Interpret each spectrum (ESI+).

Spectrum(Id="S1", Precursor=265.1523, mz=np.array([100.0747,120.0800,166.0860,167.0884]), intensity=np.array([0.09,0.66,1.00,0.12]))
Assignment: Low-mass fragments fit 120.0800 C8H10N+. RT = 0.6 min

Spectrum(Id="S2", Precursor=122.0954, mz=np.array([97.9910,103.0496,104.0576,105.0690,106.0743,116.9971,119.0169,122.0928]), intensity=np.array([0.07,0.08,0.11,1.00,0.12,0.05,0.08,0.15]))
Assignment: Losses from the precursor: NH3 to 105.0690. Low-mass fragments fit 105.0690 C8H9+. RT = 0.8 min

Spectrum(Id="S3", Precursor=247.1432, mz=np.array([97.1010,118.0654,118.9912,129.0564,143.0753,144.0817,145.0822,146.0599,170.0672,188.0703,189.0728,193.1170,205.0199,207.1607,229.1085,247.1425]), intensity=np.array([0.05,0.24,0.05,0.04,0.07,0.13,0.06,0.28,0.06,1.00,0.15,0.04,0.05,0.04,0.04,0.26]), ann=["C7H13+","C8H8N+","","","","","","C9H8NO+","","C11H10NO2+ (C3H9N lost)","","","","","","C14H19N2O2+ (precursor)"])
Assignment: Ion formula probably C14H19N2O2+. This scan alone may not settle the call. RT = 1.3 min

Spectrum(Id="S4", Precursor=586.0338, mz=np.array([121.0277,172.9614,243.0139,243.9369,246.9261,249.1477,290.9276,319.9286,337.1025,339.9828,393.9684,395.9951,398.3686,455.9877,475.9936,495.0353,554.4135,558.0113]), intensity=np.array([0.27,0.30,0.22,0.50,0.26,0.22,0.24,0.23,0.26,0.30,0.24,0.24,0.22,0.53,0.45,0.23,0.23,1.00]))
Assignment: Unassigned. RT = 1.6 min

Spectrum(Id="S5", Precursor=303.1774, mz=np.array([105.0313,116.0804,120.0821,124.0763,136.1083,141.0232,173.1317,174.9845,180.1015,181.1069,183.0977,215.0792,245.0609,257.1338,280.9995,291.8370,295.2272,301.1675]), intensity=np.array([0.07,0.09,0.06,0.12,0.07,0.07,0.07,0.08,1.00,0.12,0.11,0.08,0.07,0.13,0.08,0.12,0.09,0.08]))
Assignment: Losses from the precursor: C2H6O to 257.1338. Low-mass fragments fit 173.1317 C13H17+. RT = 3.0 min

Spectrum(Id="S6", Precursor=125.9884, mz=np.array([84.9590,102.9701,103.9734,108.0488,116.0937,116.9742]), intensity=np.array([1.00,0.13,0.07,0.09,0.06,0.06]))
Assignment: Reads as inorganic or metal-containing ion. RT = 3.4 min

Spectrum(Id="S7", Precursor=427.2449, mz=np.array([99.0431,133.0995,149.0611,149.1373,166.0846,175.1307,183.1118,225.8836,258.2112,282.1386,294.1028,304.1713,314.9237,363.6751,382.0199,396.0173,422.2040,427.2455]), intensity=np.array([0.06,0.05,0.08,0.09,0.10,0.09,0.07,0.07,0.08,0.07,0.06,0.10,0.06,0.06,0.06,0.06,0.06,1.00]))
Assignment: The ion is C24H36NaO5+. Another ion of the same compound would help confirm this. RT = 4.0 min

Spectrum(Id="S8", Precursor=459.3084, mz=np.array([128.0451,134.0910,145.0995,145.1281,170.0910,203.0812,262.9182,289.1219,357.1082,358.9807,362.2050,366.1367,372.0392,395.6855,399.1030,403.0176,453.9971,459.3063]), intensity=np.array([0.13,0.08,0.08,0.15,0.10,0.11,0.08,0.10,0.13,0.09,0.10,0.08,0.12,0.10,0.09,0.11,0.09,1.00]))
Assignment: Ion formula probably C26H44NaO5+. Another ion of the same compound would help confirm this. RT = 4.2 min

Spectrum(Id="S9", Precursor=253.2168, mz=np.array([83.0847,85.1016,95.0881,107.0848,109.1003,111.1148,113.0950,123.1159,137.0974,137.1314,144.1454,169.1287,207.2126,218.1981,225.2321,229.0853,235.2035,236.1980]), intensity=np.array([0.12,0.58,0.09,0.23,0.25,0.08,1.00,0.12,0.08,0.11,0.10,0.11,0.07,0.09,0.07,0.11,0.12,0.08]), ann=["C6H11+","C6H13+","","C8H11+","C8H13+","","C7H13O+","C9H15+","","C10H17+","","","","","","","",""])
Assignment: Ion formula probably C16H29O2+. RT = 5.9 min

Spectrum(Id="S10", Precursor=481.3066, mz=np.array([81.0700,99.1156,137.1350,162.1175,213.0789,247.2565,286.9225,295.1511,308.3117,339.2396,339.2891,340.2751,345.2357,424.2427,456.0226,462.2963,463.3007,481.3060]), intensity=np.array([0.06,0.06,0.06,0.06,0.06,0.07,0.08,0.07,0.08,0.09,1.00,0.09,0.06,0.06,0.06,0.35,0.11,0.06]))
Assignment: Low-mass fragments fit 81.0700 C6H9+. RT = 6.2 min

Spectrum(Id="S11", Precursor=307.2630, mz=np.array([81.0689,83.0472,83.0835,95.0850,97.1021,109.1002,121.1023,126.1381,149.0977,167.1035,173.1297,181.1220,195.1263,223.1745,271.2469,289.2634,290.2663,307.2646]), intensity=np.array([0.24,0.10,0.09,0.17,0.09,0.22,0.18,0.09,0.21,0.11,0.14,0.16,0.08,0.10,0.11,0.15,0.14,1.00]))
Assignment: Low-mass fragments fit 109.1002 C8H13+, 95.0850 C7H11+. RT = 6.4 min

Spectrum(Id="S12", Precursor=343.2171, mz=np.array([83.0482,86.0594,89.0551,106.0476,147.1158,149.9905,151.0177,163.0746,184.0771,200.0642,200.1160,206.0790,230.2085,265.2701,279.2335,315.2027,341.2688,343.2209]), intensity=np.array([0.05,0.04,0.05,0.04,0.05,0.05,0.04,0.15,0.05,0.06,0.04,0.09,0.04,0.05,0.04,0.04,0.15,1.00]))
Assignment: Low-mass fragments fit 147.1158 C11H15+, 86.0594 C4H8NO+. RT = 6.5 min

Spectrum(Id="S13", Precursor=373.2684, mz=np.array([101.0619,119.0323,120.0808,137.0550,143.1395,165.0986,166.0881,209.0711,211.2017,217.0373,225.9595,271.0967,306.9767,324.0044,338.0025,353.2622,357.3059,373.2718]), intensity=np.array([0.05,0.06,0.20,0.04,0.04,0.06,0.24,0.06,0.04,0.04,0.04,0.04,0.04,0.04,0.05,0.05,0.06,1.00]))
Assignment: Losses from the precursor: HF to 353.2622. Low-mass fragments fit 120.0808 C8H10N+. RT = 6.9 min

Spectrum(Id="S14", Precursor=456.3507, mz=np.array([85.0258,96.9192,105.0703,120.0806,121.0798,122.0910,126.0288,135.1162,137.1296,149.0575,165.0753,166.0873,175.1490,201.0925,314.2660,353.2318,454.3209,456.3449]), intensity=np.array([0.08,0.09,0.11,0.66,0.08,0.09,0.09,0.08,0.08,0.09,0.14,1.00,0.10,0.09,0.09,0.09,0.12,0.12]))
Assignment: Low-mass fragments fit 165.0753 C6H13O5+, 135.1162 C10H15+, 120.0806 C8H10N+. RT = 7.7 min

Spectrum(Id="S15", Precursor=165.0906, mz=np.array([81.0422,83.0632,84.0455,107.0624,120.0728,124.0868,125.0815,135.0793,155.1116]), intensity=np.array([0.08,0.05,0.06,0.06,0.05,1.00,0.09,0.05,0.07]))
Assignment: Ion formula probably C10H13O2+. This scan alone may not settle the call. RT = 7.9 min

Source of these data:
Source: Homo sapiens
Mass spectrometer: impact
Study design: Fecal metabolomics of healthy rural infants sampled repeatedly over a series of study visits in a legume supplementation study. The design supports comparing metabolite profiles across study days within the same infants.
Material: feces
Clinical group: healthy
Extract: ethanol-water (9:1)
Time: day 12
Method: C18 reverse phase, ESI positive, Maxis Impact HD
Project: Malawi Legume Study
Tags: Stool, metabolomics
Accession: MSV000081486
